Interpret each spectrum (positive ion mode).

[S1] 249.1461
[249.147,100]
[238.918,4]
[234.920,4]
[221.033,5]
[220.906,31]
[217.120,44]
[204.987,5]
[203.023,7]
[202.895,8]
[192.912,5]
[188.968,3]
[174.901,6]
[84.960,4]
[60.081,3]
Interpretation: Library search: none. Formula: undetermined. Losses from the precursor: CH4O to 217.120. RT = 717 s

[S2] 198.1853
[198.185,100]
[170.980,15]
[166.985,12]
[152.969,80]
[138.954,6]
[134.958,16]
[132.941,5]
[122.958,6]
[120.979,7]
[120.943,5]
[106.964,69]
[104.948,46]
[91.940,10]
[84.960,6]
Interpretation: Likely inorganic or metal-containing ion. RT = 717 s

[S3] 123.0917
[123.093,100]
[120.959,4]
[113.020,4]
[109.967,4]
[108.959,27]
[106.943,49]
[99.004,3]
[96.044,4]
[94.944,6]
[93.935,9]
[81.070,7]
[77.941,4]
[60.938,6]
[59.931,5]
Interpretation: Tentative composition C7H11N2+. This spectrum alone may not be enough to confirm it. RT = 716 s

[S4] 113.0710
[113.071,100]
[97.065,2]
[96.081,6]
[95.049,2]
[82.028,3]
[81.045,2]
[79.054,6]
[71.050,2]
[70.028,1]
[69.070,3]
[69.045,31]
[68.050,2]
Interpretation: Tentatively OCCn1ccnc1 (C5H8N2O, [M+H]+). RT = 717 s.
Candidates for C5H8N2O [M+H]+, with the chance of each: OCCn1ccnc1 (0.59); none of these (0.41)
Peak assignments: 113.071: C5H9N2O+ precursor; 82.028: C4H4NO+ (CH5N lost); 81.045: C4H5N2+ (CH4O lost); 70.028: C3H4NO+ (C2H5N lost); 69.045: C3H5N2+ (C2H4O lost); 68.050: C4H6N+ (CH3NO lost)

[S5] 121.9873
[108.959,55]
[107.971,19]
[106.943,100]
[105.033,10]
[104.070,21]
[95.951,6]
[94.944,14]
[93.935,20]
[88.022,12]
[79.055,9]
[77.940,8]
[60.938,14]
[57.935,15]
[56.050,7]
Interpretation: Likely inorganic or metal-containing ion. RT = 716 s

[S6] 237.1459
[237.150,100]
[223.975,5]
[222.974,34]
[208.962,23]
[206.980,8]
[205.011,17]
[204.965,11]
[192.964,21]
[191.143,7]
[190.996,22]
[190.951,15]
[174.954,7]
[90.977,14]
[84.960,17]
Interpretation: Likely siloxane background ion. A better scan would help confirm this. RT = 719 s

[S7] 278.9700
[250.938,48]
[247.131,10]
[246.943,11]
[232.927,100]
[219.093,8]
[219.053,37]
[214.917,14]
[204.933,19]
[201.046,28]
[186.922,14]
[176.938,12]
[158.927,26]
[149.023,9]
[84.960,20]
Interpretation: Likely inorganic or metal-containing ion. RT = 718 s

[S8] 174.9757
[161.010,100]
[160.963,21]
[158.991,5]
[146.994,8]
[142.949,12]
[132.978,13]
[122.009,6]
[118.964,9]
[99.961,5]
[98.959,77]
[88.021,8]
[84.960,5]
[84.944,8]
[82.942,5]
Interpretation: Likely inorganic or metal-containing ion. RT = 718 s

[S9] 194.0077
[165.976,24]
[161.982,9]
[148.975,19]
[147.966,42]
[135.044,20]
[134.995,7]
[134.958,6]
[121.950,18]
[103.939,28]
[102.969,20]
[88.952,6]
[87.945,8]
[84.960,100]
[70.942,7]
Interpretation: Likely inorganic or metal-containing ion. RT = 721 s

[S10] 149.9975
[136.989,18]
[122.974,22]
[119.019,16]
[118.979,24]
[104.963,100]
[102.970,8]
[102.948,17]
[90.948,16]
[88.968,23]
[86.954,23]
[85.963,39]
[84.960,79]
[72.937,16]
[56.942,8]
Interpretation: Likely inorganic or metal-containing ion. RT = 716 s

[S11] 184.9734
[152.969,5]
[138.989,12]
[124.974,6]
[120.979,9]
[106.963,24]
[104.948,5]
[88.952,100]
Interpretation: Likely inorganic or metal-containing ion. RT = 717 s

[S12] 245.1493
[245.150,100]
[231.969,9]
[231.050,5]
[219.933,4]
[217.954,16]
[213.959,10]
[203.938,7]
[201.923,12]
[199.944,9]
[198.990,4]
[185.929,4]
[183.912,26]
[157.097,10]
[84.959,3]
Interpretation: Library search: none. Formula: undetermined. RT = 716 s

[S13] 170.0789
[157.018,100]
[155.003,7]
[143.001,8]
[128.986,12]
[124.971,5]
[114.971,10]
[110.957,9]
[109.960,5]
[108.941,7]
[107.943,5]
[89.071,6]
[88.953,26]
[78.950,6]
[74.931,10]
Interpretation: The ion is C6H13NNaO3+. This ion alone may not settle the call. Much of the strong signal is not assigned to this ion. RT = 719 s

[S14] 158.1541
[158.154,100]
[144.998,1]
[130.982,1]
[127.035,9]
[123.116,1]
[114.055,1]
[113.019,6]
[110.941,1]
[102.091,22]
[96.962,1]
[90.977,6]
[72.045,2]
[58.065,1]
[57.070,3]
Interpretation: Tentative composition C9H20NO+. RT = 718 s.
Peak assignments: 158.154: C9H20NO+ precursor; 102.091: C5H12NO+ (C4H8 lost); 72.045: C3H6NO+ (C6H14 lost); 58.065: C3H8N+; 57.070: C4H9+

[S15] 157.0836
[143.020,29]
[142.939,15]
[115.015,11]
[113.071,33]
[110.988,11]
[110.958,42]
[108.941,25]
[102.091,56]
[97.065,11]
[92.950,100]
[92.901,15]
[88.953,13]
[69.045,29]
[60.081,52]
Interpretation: Tentative composition C6H14NaO3+. This spectrum alone may not be enough to confirm it. RT = 720 s

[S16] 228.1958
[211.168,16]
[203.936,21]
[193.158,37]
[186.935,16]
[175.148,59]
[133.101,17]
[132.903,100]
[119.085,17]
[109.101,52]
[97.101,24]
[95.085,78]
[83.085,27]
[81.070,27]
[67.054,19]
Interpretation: The ion is C13H26NO2+. RT = 719 s.
Peak assignments: 211.168: C13H23O2+ (NH3 lost); 193.158: C13H21O+ (H2O + NH3 lost); 175.148: C13H19+ (2 H2O + NH3 lost); 133.101: C10H13+ (C3H13NO2 lost); 119.085: C9H11+; 109.101: C8H13+; 97.101: C7H13+; 95.085: C7H11+; 83.085: C6H11+; 81.070: C6H9+; 67.054: C5H7+

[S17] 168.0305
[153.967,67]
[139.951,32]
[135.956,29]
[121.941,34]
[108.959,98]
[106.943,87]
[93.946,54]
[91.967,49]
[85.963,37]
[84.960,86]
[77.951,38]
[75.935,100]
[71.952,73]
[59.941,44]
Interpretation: Likely inorganic or metal-containing ion. RT = 720 s

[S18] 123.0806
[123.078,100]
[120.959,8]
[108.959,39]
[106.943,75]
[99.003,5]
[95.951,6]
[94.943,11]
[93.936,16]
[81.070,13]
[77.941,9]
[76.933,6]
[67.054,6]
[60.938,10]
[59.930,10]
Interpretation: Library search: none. Formula: undetermined. Losses from the precursor: C2H2O to 81.070. RT = 717 s

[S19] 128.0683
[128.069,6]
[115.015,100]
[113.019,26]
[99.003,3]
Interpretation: The ion is C4H11NNaO2+. This ion alone may not settle the call. Much of the strong signal is not assigned to this ion. RT = 720 s

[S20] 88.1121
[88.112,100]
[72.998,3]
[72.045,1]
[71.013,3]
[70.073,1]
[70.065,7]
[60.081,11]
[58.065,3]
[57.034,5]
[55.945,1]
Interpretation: C5H14N+; most likely C5H13N as [M+H]+. No structure assigned. RT = 720 s

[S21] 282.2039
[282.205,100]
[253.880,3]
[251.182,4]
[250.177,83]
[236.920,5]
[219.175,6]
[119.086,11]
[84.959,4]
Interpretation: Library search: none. Formula: undetermined. Losses from the precursor: CH4O to 250.177. RT = 718 s

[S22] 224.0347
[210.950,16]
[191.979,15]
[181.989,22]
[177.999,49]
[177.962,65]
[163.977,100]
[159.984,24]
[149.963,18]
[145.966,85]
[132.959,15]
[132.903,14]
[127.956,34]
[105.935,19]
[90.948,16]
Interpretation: Likely inorganic or metal-containing ion. RT = 717 s

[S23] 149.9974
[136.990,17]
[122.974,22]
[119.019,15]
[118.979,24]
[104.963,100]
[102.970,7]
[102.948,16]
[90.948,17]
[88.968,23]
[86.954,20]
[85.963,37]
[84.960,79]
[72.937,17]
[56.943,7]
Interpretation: Likely inorganic or metal-containing ion. RT = 721 s

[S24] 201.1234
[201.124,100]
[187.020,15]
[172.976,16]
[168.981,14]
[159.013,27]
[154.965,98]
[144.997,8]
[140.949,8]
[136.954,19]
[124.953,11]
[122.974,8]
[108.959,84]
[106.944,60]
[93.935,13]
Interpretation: Likely inorganic or metal-containing ion. RT = 716 s

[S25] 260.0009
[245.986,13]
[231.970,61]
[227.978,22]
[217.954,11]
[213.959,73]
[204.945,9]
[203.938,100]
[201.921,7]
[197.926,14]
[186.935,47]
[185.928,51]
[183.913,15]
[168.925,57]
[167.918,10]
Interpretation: Likely inorganic or metal-containing ion. RT = 717 s

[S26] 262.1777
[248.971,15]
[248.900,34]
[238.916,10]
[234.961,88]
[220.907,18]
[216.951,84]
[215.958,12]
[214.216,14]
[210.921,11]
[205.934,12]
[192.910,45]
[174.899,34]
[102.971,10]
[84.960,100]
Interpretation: Likely inorganic or metal-containing ion. RT = 719 s

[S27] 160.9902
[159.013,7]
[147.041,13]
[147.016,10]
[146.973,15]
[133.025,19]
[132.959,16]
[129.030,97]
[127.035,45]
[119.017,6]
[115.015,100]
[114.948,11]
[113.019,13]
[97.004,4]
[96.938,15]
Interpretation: Reads as magnesium adduct ion (MgC7H5OS+). RT = 720 s

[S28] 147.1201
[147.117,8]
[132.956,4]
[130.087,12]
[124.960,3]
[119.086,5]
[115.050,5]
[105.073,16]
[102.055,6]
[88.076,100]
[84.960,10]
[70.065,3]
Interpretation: Tentative composition C8H19S+. Much of the strong signal is not assigned to this ion. RT = 716 s

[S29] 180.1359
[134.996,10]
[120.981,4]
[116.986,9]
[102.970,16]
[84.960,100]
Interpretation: The ion is C9H19NNaO+. This ion alone may not settle the call. Much of the strong signal is not assigned to this ion. RT = 717 s

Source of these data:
Source: Mus musculus
Instrument: Q Exactive HF
Material: pancreatic islets
Study: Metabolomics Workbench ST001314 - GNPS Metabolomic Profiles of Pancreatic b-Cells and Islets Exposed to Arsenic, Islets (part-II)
